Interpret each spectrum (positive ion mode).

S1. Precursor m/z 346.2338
86.0965	100.0% [C5H12N+]
72.0810	39.7% [C4H10N+]
199.1803	35.6% [C11H23N2O+]
229.1185	17.1% [C10H17N2O4+]
70.0656	8.4% [C4H8N+]
201.1228	8.0% [C9H17N2O3+]
183.1124	6.4% [C9H15N2O2+]
104.0528	4.8%
227.1751	4.8% [C12H23N2O2+]
84.0450	4.2% [C4H6NO+]
152.0572	4.1%
Assignment: Tentatively Leu-Thr-Ile, CCC(C)C(NC(=O)C(NC(=O)C(N)CC(C)C)C(C)O)C(=O)O or a related isomer (C16H31N3O5, [M+H]+). Likely class: Polypeptides. Confidence 0.51. Elutes at 68 s.

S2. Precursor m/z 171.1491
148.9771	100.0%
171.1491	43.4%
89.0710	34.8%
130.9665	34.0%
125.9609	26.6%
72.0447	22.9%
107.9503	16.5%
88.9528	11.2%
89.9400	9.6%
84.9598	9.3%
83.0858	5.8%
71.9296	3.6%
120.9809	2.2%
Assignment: Best ion formula, uncertain: C9H19N2O+. Much of the strong signal is not assigned to this ion. Elutes at 68 s.

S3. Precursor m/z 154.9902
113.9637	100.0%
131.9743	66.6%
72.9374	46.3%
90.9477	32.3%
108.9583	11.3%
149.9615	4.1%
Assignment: Reads as inorganic or metal-containing ion. Confidence 0.80. Elutes at 69 s.

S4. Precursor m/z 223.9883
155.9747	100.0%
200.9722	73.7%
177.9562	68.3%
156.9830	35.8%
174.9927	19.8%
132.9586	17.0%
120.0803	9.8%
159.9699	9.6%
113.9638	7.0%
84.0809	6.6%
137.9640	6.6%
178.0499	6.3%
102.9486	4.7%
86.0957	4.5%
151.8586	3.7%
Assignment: Reads as inorganic or metal-containing ion. Confidence 0.80. Elutes at 70 s.

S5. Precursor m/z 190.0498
162.0550	100.0% [C9H8NO2+ (CO lost)]
190.0498	72.4% [precursor]
166.9883	19.2%
167.9768	12.9%
139.9821	12.4%
148.9773	6.1%
116.9659	5.5%
105.9629	2.6%
121.9657	2.4%
163.0584	2.3%
167.9506	2.2%
Assignment: [M+H]+ of C10H7NO3; best candidate, uncertain: Kynurenic acid, O=C(O)c1cc(=O)c2ccccc2[nH]1. Likely class: Quinolines and derivatives. Confidence 0.54. Elutes at 72 s.
Structure candidates for C10H7NO3 [M+H]+, most likely first: Kynurenic acid, O=C(O)c1cc(=O)c2ccccc2[nH]1 0.54 | something else 0.46

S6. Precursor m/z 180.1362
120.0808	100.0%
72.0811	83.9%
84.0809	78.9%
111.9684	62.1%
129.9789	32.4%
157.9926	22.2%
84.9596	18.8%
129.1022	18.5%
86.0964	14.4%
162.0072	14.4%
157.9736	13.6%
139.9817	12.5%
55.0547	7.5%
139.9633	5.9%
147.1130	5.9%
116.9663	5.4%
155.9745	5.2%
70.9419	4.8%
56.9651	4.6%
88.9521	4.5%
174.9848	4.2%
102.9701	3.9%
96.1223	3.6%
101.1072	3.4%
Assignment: By mass alone: 147.1130 C6H15N2O2+, 120.0808 C8H10N+, 86.0964 C5H12N+, 84.0809 C5H10N+, 72.0811 C4H10N+, 55.0547 C4H7+. Elutes at 72 s.

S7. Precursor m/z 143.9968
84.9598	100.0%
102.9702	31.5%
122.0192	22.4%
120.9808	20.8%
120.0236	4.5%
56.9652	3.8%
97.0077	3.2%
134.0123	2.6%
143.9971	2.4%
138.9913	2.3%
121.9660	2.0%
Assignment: Reads as inorganic or metal-containing ion. Confidence 0.80. Elutes at 72 s.

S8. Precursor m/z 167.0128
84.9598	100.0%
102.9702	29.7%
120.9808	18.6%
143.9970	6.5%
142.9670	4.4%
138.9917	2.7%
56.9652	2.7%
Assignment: Reads as inorganic or metal-containing ion. Confidence 0.80. Elutes at 74 s.

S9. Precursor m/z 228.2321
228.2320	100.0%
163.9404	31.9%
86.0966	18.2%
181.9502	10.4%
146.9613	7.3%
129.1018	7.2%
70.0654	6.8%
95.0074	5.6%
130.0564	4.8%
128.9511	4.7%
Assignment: Best ion formula, uncertain: C14H30NO+. This scan alone may not settle the call. Elutes at 76 s.

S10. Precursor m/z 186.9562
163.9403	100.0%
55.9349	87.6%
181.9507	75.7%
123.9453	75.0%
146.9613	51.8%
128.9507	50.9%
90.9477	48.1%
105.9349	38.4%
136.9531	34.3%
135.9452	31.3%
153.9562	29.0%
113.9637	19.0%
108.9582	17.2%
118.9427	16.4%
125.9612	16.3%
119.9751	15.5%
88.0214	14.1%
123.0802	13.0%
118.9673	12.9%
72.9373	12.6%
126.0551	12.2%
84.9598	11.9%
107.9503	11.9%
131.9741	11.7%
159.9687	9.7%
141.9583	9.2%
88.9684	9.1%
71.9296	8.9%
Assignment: Reads as inorganic or metal-containing ion. Confidence 0.80. Elutes at 76 s.

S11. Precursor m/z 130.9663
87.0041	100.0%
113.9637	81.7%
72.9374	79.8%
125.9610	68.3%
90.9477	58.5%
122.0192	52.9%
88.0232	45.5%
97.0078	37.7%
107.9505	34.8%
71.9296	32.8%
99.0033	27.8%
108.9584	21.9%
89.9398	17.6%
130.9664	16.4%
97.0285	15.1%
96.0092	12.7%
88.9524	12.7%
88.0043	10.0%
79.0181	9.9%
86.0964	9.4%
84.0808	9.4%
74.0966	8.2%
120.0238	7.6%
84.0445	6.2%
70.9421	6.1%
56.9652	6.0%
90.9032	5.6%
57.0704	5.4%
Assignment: Reads as iron adduct ion (FeC2H5NO2+). Confidence 0.97. Elutes at 78 s.

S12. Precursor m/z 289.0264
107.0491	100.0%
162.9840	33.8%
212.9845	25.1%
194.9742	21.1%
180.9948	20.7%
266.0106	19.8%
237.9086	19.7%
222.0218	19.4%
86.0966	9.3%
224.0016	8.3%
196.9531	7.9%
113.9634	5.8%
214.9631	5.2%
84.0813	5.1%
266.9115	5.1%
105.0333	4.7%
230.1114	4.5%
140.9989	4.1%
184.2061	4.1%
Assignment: Reads as inorganic or metal-containing ion. This scan alone may not settle the call. Confidence 0.78. Elutes at 79 s.

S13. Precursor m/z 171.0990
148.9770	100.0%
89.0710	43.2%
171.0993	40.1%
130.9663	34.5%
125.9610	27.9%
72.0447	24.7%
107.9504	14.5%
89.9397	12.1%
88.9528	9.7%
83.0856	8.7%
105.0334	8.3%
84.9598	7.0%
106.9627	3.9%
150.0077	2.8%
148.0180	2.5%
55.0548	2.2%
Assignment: Composition C7H16NaO3+; not identified further. This ion alone may not settle the call. Much of the strong signal is not assigned to this ion. Elutes at 79 s.

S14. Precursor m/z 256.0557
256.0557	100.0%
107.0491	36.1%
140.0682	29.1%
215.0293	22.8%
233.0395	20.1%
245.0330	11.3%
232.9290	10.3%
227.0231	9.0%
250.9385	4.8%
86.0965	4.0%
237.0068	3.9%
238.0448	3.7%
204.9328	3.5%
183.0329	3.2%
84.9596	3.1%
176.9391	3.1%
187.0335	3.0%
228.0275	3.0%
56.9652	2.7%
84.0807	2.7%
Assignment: Precursor loses H2O to 238.0448. Elutes at 80 s.

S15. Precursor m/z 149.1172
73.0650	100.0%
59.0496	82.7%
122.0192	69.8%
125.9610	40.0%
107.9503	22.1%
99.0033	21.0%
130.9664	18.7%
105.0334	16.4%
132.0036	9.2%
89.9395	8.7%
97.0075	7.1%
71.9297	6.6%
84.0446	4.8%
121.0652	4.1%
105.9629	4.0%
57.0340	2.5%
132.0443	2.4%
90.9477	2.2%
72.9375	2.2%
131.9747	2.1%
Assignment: Ion C7H17O3+, likely [M+H]+ of C7H16O3; structure open. Elutes at 80 s.

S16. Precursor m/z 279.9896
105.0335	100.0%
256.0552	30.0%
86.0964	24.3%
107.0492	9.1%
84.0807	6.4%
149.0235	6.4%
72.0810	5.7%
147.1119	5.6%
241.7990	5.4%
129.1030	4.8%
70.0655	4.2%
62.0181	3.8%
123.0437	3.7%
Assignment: By mass alone: 72.0810 C4H10N+. Elutes at 82 s.

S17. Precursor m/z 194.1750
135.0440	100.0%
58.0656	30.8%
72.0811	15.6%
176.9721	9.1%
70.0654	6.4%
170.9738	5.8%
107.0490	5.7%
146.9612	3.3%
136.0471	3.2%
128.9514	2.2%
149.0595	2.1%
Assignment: Unknown. Elutes at 82 s.

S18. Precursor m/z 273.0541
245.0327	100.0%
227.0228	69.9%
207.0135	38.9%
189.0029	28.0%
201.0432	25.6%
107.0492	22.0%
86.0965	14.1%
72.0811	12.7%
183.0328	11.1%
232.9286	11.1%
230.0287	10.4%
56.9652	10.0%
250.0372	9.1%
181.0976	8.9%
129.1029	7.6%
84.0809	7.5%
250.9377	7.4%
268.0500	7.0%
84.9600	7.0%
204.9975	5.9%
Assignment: By mass alone: 107.0492 C7H7O+, 84.0809 C5H10N+, 72.0811 C4H10N+. Elutes at 82 s.

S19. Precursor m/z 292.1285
188.0707	100.0% [C11H10NO2+]
205.0973	42.9% [C11H13N2O2+ (C3H5NO2 lost)]
60.0448	20.8% [C2H6NO+]
227.0235	15.1%
179.9874	14.3%
292.1281	14.3% [precursor]
113.9635	14.0%
132.0811	13.2% [C9H10N+]
146.0601	13.2% [C9H8NO+]
224.0240	6.8%
115.0504	5.9% [C4H7N2O2+]
207.9813	5.7%
86.0965	5.0% [C5H12N+]
130.0646	4.8% [C9H8N+]
245.0342	4.8%
159.9699	4.7%
287.9837	4.3%
141.9589	4.3%
182.9950	4.1%
189.0742	4.0%
246.1235	3.9%
225.0079	3.8%
107.0494	3.7%
129.1021	3.6%
224.9364	3.5%
193.9665	3.5%
56.9654	3.2%
246.0733	3.2%
Assignment: Tentatively NC(CO)C(=O)NC(Cc1c[nH]c2ccccc12)C(=O)O or a related isomer (C14H17N3O4, [M+H]+). Likely class: Carboxylic acids and derivatives. Confidence 0.68. Elutes at 82 s.
Structure candidates for C14H17N3O4 [M+H]+, most likely first: NC(CO)C(=O)NC(Cc1c[nH]c2ccccc12)C(=O)O 0.68 | NC(CO)C(=O)OC(=O)C(N)Cc1c[nH]c2ccccc12 0.04 | something else 0.28

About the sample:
Species: Rattus norvegicus
Instrument: maXis
Run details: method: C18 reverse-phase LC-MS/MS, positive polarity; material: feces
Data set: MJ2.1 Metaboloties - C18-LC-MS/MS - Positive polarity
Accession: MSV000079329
